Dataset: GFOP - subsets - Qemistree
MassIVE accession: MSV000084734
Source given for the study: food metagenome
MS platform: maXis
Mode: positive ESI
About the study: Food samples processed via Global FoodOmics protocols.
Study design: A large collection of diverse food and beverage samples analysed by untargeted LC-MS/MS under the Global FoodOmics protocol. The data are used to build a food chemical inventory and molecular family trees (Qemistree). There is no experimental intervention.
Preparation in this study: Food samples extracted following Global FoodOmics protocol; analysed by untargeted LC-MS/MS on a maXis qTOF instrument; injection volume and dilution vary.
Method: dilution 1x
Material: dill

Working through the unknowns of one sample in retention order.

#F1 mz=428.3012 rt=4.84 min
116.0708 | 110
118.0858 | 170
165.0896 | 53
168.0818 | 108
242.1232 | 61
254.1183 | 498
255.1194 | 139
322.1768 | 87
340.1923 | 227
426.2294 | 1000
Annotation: By mass alone: 118.0858 C5H12NO2+, 116.0708 C5H10NO2+.

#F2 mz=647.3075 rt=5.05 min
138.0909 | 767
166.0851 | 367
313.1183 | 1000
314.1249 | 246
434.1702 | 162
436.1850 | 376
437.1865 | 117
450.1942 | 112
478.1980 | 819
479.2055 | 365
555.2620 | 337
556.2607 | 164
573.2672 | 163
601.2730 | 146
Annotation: Tentative composition C35H43N4O8+.
Peak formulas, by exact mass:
- 138.0909 C8H12NO+
- 166.0851 C9H12NO2+
- 313.1183 C17H17N2O4+
- 314.1249 C17H18N2O4+•
- 434.1702 C24H24N3O5+
- 436.1850 C24H26N3O5+
- 450.1942 C29H26N2O3+•
- 478.1980 C26H28N3O6+
- 479.2055 C28H31O7+
- 555.2620 C32H35N4O5+ (loss of C3H8O3)
- 573.2672 C32H37N4O6+ (loss of C3H6O2)

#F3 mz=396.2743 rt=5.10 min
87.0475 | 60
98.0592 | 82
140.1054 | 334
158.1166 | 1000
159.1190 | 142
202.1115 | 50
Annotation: Likely formula C22H37NO5 ([M+H]+, ion C22H38NO5+).
Possible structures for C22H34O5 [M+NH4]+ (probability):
- Pleuromutilin, C=CC1(C)CC(OC(=O)CO)C2(C)C(C)CCC3(CCC(=O)C32)C(C)C1O (0.14)
- something else (0.86)
Peak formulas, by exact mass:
- 98.0592 C5H8NO+
- 158.1166 C8H16NO2+

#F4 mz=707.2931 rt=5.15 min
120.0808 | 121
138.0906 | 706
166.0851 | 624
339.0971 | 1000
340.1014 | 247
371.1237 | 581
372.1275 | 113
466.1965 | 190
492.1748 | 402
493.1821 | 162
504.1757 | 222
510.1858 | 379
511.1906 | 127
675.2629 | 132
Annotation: By mass alone: 120.0808 C8H10N+.

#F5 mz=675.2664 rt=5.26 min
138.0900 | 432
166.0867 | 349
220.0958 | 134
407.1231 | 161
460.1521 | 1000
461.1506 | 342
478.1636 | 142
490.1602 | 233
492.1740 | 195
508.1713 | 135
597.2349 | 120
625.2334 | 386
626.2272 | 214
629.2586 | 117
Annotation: Tentative composition C35H39N4O10+.
Peak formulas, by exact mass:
- 138.0900 C6H10N4+•
- 166.0867 C9H12NO2+
- 220.0958 C12H14NO3+
- 407.1231 C22H19N2O6+
- 478.1636 C30H24NO5+
- 490.1602 C26H24N3O7+
- 492.1740 C26H26N3O7+
- 508.1713 C26H26N3O8+
- 597.2349 C33H33N4O7+ (loss of C2H6O3)
- 629.2586 C34H37N4O8+ (loss of CH2O2)

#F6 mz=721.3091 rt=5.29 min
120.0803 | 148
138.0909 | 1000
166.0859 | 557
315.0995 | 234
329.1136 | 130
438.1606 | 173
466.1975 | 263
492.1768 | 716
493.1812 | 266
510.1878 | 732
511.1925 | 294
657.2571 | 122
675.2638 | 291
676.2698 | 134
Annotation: Precursor loses C2H6O to 675.2638. By mass alone: 120.0803 C8H10N+.

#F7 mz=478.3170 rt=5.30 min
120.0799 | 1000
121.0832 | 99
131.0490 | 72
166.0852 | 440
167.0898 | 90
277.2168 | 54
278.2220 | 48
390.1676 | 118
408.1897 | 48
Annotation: Likely formula C27H43NO6 ([M+H]+, ion C27H44NO6+).
Peak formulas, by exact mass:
- 120.0799 C8H10N+
- 131.0490 C9H7O+
- 166.0852 C9H12NO2+
- 277.2168 C18H29O2+

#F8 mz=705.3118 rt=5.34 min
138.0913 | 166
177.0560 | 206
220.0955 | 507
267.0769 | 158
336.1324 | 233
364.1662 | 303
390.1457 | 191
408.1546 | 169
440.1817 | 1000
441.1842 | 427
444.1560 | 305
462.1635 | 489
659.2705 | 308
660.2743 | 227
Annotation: Precursor loses C2H6O to 659.2705. By mass alone: 138.0913 C8H12NO+.

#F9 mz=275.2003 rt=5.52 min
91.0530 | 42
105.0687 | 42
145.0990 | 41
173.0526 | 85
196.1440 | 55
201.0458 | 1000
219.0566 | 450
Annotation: Tentative composition C18H27O2+. The call may need more than this one scan. Much of the strong signal is not assigned to this ion.

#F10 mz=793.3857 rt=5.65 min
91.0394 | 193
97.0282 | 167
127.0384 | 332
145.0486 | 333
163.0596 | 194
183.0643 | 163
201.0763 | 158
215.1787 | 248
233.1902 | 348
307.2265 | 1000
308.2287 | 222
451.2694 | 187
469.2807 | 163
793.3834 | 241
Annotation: Tentative composition C37H61O18+.
Possible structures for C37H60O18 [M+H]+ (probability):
- CC1(C(=O)OC2OC(CO)C(O)C(O)C2O)CCCC2(C)C3CCC4(OC5OC(CO)C(O)C(O)C5OC5OC(CO)C(O)C(O)C5O)CCC3(CCC12)C4 (0.16)
- C=C1CCC2C(COC3OC(CO)C(O)C(OC4OC(CO)C(O)C(O)C4O)C3O)(CCC3C(C)(C(=O)OC4OC(CO)C(O)C(O)C4O)CCCC23C)C1 (0.10)
- C=C1CC2CCC3C(C)(C(=O)O)CCCC3(C)C2CCC1OC1OC(CO)C(O)C(OC2OC(CO)C(O)C(O)C2O)C1OC1OC(CO)C(O)C(O)C1O (0.10)
- C=C1CC2CCC3C(C)(C(=O)OC4OC(CO)C(O)C(O)C4O)CCCC3(C)C2CCC1OC1OC(CO)C(O)C(OC2OC(CO)C(O)C(O)C2O)C1O (0.10)
- C=C1CCC2C(COC3OC(CO)C(O)C(O)C3O)(CCC3C(C)(C(=O)OC4OC(CO)C(O)C(O)C4OC4OC(CO)C(O)C(O)C4O)CCCC23C)C1 (0.09)
- something else (0.45)
Peak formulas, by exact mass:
- 91.0394 C3H7O3+
- 97.0282 C5H5O2+
- 127.0384 C6H7O3+
- 145.0486 C6H9O4+
- 163.0596 C6H11O5+
- 183.0643 C9H11O4+
- 201.0763 C9H13O5+
- 215.1787 C16H23+
- 233.1902 C16H25O+
- 307.2265 C19H31O3+
- 451.2694 C25H39O7+
- 469.2807 C25H41O8+
- 793.3834 C37H61O18+ precursor

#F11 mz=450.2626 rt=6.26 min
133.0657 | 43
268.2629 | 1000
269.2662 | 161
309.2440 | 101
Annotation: Likely formula C21H40NO7P ([M+H]+, ion C21H41NO7P+). A better scan would help confirm this.
Peak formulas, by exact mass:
- 268.2629 C17H34NO+

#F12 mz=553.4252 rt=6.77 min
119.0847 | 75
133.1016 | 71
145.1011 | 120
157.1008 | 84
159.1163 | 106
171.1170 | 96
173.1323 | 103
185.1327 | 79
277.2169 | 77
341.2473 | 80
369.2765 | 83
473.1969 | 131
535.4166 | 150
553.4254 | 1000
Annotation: Tentative composition C36H57O4+.
Peak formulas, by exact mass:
- 119.0847 C9H11+
- 133.1016 C10H13+
- 145.1011 C11H13+
- 157.1008 C12H13+
- 159.1163 C12H15+
- 171.1170 C13H15+
- 173.1323 C13H17+
- 185.1327 C14H17+
- 277.2169 C18H29O2+
- 341.2473 C23H33O2+
- 369.2765 C25H37O2+
- 535.4166 C36H55O3+ (loss of H2O)
- 553.4254 C36H57O4+ precursor

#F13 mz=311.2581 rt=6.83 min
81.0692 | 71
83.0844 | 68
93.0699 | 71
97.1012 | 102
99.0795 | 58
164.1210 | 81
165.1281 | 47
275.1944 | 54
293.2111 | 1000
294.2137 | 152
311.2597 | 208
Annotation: Tentative composition C19H35O3+. The call may need more than this one scan. Much of the strong signal is not assigned to this ion.

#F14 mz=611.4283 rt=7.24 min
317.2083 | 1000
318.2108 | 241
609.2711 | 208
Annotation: Tentative composition C36H60NaO6+.
Peak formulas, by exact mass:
- 317.2083 C18H30NaO3+

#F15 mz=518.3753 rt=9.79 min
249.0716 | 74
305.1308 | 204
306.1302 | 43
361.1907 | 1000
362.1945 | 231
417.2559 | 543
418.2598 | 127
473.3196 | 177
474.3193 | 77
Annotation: Formula candidates: C31H53NO3P+ 0.11.

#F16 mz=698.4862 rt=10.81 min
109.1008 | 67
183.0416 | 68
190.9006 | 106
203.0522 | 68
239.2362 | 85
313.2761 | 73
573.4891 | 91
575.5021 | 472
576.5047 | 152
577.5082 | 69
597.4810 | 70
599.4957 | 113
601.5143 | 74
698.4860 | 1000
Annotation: By mass alone: 109.1008 C8H13+.

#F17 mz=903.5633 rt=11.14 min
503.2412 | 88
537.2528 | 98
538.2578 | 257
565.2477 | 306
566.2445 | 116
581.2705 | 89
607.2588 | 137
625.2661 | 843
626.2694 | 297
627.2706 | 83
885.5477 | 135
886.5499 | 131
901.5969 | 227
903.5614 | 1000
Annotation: Tentative composition C55H75N4O7+. The call may need more than this one scan.
Possible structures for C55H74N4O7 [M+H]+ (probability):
- C=Cc1c(C)c2cc3nc(c4c5nc(cc6[nH]c(cc1[nH]2)c(C)c6CC)C(C)=C5C(=O)OC4(O)C(=O)OC)C(CCC(=O)OCC=C(C)CCCC(C)CCCC(C)CCCC(C)C)C3C (0.11)
- something else (0.89)
Peak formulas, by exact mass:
- 537.2528 C34H35NO5+•
- 538.2578 C34H36NO5+
- 565.2477 C35H35NO6+•
- 607.2588 C37H37NO7+•
- 625.2661 C35H37N4O7+
- 885.5477 C55H73N4O6+ (loss of H2O)
- 903.5614 C55H75N4O7+ precursor
